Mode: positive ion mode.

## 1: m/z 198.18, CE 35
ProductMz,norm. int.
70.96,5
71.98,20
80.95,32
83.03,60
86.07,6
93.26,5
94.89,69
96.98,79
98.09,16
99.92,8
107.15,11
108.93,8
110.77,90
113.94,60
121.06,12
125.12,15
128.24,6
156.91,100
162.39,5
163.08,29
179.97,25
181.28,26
Best ion formula, uncertain: C12H24NO+. This spectrum alone may not be enough to confirm it. Observed at 12.7 min.

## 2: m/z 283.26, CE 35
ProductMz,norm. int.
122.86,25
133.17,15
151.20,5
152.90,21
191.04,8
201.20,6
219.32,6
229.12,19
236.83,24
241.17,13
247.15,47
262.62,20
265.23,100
Best ion formula, uncertain: C18H35O2+. This spectrum alone may not be enough to confirm it. Observed at 14.2 min.

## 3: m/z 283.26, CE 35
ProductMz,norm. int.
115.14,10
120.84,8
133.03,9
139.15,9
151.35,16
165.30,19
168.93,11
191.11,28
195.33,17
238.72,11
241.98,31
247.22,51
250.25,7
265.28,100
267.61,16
Best ion formula, uncertain: C18H35O2+. This spectrum alone may not be enough to confirm it. Observed at 12.8 min.

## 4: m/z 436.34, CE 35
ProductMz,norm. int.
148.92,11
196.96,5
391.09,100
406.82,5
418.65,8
Best ion formula, uncertain: C26H46NO4+. This spectrum alone may not be enough to confirm it. Observed at 14.1 min.

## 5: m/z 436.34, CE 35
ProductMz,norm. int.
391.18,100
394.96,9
Best ion formula, uncertain: C26H46NO4+. This spectrum alone may not be enough to confirm it. Observed at 14.0 min.

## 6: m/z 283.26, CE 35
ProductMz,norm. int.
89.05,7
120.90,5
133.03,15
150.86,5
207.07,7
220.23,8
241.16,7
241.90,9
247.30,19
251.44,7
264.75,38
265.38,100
Best ion formula, uncertain: C18H35O2+. This spectrum alone may not be enough to confirm it. Observed at 11.7 min.

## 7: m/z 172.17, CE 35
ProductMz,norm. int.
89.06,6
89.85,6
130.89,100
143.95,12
Best ion formula, uncertain: C10H22NO+. This spectrum alone may not be enough to confirm it. The spectrum may be mixed. Observed at 12.6 min.

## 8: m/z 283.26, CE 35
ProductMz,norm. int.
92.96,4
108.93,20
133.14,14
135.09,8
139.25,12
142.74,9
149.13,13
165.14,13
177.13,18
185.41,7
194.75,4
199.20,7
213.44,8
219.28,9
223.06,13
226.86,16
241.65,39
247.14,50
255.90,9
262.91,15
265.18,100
Best ion formula, uncertain: C18H35O2+. This spectrum alone may not be enough to confirm it. Observed at 12.2 min.

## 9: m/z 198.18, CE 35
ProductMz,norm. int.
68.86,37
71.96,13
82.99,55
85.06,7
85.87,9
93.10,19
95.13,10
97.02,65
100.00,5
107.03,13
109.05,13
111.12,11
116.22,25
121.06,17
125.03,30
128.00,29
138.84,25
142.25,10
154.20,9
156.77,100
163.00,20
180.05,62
Best ion formula, uncertain: C12H24NO+. This spectrum alone may not be enough to confirm it. The spectrum may be mixed. Observed at 13.1 min.

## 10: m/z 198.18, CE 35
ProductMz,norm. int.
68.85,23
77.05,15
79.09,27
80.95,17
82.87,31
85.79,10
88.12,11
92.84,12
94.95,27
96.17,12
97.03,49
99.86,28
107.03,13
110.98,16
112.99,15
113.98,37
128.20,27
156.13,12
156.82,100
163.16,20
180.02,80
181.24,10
Best ion formula, uncertain: C12H24NO+. This spectrum alone may not be enough to confirm it. The spectrum may be mixed. Observed at 12.3 min.

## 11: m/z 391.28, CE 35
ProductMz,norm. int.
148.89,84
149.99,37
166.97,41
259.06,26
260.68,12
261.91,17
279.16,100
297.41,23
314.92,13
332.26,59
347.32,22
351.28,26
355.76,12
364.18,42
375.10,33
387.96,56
Best ion formula, uncertain: C24H39O4+. This spectrum alone may not be enough to confirm it. Observed at 12.6 min.

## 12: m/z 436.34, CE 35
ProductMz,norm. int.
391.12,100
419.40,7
Best ion formula, uncertain: C26H46NO4+. This spectrum alone may not be enough to confirm it. Observed at 11.5 min.

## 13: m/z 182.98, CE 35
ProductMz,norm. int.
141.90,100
Likely inorganic or metal-containing ion. A better scan would help confirm this. Observed at 14.2 min.

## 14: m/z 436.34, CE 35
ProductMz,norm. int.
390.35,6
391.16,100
Best ion formula, uncertain: C26H46NO4+. This spectrum alone may not be enough to confirm it. Observed at 13.7 min.

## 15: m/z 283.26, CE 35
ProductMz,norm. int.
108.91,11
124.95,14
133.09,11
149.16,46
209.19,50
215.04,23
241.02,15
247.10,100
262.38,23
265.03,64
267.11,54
Best ion formula, uncertain: C18H35O2+. This spectrum alone may not be enough to confirm it. Observed at 12.3 min.

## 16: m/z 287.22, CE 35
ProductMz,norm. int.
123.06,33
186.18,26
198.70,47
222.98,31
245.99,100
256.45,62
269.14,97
Best ion formula, uncertain: C16H31O4+. A better scan would help confirm this. Observed at 12.4 min.

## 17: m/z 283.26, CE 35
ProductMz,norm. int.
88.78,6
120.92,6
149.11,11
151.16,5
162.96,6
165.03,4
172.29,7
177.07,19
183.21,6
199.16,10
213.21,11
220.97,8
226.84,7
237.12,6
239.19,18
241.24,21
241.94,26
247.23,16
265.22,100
Best ion formula, uncertain: C18H35O2+. This spectrum alone may not be enough to confirm it. Observed at 11.8 min.

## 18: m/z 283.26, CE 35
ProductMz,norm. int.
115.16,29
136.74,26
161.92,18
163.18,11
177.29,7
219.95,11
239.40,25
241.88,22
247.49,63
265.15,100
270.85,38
Best ion formula, uncertain: C18H35O2+. This spectrum alone may not be enough to confirm it. Observed at 14.0 min.

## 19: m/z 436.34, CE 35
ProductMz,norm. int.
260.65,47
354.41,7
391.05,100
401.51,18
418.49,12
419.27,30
Best ion formula, uncertain: C26H46NO4+. This spectrum alone may not be enough to confirm it. Observed at 12.3 min.

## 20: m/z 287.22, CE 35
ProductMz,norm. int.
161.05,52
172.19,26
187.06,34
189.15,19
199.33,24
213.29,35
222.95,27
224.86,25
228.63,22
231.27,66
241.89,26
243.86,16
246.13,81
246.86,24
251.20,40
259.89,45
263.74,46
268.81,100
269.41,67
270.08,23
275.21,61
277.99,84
Best ion formula, uncertain: C16H31O4+. This spectrum alone may not be enough to confirm it. Observed at 13.7 min.

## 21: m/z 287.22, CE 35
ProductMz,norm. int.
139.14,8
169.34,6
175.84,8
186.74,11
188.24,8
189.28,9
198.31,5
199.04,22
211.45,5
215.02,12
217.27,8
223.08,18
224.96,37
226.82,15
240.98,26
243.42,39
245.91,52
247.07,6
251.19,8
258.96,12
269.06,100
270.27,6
Best ion formula, uncertain: C16H31O4+. A better scan would help confirm this. Observed at 12.5 min.

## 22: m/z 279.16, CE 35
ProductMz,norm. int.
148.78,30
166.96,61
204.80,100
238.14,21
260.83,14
Best ion formula, uncertain: C16H23O4+. This spectrum alone may not be enough to confirm it. Observed at 14.2 min.

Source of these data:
Acquired on: LTQ-FT (Thermo Fisher Scientific)
Run details: blank injection
Project: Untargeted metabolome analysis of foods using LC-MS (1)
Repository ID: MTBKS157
